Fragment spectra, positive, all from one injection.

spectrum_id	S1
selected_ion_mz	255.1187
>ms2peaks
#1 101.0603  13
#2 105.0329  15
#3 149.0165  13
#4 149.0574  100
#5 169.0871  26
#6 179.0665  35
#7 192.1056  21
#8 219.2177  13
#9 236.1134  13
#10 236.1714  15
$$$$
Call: Unknown. It comes off at 3.5 min.

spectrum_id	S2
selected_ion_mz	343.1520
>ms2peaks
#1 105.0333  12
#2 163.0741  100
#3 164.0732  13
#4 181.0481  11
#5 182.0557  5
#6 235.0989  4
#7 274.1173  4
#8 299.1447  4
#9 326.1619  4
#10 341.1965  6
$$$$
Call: [M+H]+ of C20H22O5; best candidate, uncertain: Di(propylene glycol) dibenzoate, CC(COCC(C)OC(=O)c1ccccc1)OC(=O)c1ccccc1. It comes off at 3.2 min.
Candidates for C20H22O5 [M+H]+, with the chance of each: Di(propylene glycol) dibenzoate, CC(COCC(C)OC(=O)c1ccccc1)OC(=O)c1ccccc1 (0.63) | 2-(2-benzoyloxypropoxy)propyl benzoate, CC(COC(=O)c1ccccc1)OCC(C)OC(=O)c1ccccc1 (0.03) | not listed (0.34)
Annotated peaks: m/z 105.0333 C7H5O+ | m/z 163.0741 C10H11O2+ | m/z 181.0481 C9H9O4+ | m/z 235.0989 C13H15O4+

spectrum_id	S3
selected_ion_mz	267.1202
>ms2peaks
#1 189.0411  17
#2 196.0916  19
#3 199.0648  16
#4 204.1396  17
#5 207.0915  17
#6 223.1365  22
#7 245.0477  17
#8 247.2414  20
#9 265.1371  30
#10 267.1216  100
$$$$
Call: Best ion formula, uncertain: C12H20NaO5+. Another ion of the same compound would help confirm this. It comes off at 3.4 min.

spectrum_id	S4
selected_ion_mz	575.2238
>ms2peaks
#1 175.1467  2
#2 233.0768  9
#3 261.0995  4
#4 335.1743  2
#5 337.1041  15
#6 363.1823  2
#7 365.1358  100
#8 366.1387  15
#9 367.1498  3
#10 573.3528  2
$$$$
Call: Ion C31H36NaO9+, likely [M+Na]+ of C31H36O9; structure open. A better scan would help confirm this. It comes off at 3.4 min.
Annotated peaks: m/z 233.0768 C11H14NaO4+

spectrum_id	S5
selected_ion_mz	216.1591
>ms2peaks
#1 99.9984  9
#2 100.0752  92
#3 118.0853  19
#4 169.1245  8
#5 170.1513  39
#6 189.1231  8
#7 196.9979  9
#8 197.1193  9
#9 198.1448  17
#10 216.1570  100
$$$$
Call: Ion C11H22NO3+, likely [M+H]+ of C11H21NO3; structure open. A better scan would help confirm this. It comes off at 3.2 min.
Annotated peaks: m/z 100.0752 C5H10NO+ | m/z 118.0853 C5H12NO2+ (loss of C6H10O) | m/z 216.1570 C11H22NO3+ precursor

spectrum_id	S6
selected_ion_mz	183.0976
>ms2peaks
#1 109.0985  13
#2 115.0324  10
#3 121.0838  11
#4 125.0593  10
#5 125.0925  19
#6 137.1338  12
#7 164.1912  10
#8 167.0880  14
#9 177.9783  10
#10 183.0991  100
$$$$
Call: Mass differences fit C2H2O3 to 109.0985. It comes off at 3.3 min.

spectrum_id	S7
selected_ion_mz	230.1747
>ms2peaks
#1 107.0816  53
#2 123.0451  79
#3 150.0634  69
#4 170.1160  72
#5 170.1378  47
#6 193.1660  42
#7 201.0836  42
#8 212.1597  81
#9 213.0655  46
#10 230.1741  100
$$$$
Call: Best ion formula, uncertain: C12H24NO3+. Much of the strong signal is not assigned to this ion. It comes off at 3.4 min.

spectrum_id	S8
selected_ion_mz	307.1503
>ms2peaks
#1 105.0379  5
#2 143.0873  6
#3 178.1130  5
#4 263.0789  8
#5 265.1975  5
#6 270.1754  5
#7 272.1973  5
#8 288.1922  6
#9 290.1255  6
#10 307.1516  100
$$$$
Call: Mass differences fit NH3 to 290.1255. It comes off at 3.2 min.

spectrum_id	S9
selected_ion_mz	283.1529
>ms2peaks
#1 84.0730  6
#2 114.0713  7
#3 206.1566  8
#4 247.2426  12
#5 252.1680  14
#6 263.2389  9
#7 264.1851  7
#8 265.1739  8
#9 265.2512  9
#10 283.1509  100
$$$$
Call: Best ion formula, uncertain: C15H23O5+. A better scan would help confirm this. It comes off at 3.2 min.

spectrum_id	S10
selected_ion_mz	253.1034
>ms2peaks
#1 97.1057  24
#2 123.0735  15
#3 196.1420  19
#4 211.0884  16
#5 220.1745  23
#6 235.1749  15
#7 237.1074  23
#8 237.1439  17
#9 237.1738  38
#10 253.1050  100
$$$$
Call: Best ion formula, uncertain: C11H18NaO5+. Another ion of the same compound would help confirm this. Much of the strong signal is not assigned to this ion. It comes off at 3.3 min.

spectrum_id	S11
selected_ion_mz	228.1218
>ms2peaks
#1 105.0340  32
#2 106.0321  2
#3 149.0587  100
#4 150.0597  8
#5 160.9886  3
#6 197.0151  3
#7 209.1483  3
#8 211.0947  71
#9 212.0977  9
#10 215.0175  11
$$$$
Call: Likely 2-(2-Hydroxyethoxy)ethyl benzoate, O=C(OCCOCCO)c1ccccc1 (C11H14O4, [M+NH4]+). Likely class: Benzene and substituted derivatives. It comes off at 3.3 min.
Candidates for C11H14O4 [M+NH4]+, with the chance of each: 2-(2-Hydroxyethoxy)ethyl benzoate, O=C(OCCOCCO)c1ccccc1 (0.75) | not listed (0.25)
Annotated peaks: m/z 105.0340 C7H5O+ benzoyl | m/z 149.0587 C9H9O2+ (loss of C2H9NO2) | m/z 211.0947 C11H15O4+ (loss of NH3)

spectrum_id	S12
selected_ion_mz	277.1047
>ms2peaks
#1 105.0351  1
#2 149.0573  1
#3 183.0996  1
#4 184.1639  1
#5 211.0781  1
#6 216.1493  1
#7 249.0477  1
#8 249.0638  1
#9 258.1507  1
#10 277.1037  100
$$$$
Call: Best ion formula, uncertain: C13H18NaO5+. It comes off at 3.4 min.

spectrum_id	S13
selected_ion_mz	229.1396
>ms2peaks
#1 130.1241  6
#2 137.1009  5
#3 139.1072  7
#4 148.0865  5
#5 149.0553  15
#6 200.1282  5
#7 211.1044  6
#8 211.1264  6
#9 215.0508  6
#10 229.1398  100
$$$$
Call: The ion is C10H22NaO4+. Another ion of the same compound would help confirm this. It comes off at 3.2 min.

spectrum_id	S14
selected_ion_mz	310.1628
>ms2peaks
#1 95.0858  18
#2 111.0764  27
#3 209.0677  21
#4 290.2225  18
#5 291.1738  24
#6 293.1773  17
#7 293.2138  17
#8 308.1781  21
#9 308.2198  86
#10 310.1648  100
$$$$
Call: Best ion formula, uncertain: C14H25NNaO5+. Another ion of the same compound would help confirm this. It comes off at 3.4 min.

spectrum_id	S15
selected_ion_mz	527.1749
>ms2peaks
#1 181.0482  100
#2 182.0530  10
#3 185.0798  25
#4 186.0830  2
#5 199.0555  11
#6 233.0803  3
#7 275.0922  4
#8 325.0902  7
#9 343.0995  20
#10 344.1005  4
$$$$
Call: [M+H]+ of C24H30O13; a weak lead is COc1cc(C(=O)OCC2OC(Oc3cc(OC)c(OC)c(OC)c3)C(O)C(O)C2O)cc(OC)c1O or something close to it. It comes off at 3.3 min.
Candidates for C24H30O13 [M+H]+, with the chance of each: COc1cc(C(=O)OCC2OC(Oc3cc(OC)c(OC)c(OC)c3)C(O)C(O)C2O)cc(OC)c1O (0.12) | COc1cc(OC)c(OC2OC(COC(=O)c3cc(OC)c(O)c(OC)c3)C(O)C(O)C2O)c(OC)c1 (in silico) (0.04) | not listed (0.84)
Annotated peaks: m/z 181.0482 C9H9O4+ | m/z 185.0798 C9H13O4+ | m/z 325.0902 C15H17O8+ | m/z 343.0995 C15H19O9+

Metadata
Sample origin: Homo sapiens
Mass spectrometer: maXis
Sample metadata: extract: 80% methanol; treatment: decomposition of donor body outdoors; material: skin swab; clinical group: deceased; method: reverse phase C18, positive ESI, maXis II
Data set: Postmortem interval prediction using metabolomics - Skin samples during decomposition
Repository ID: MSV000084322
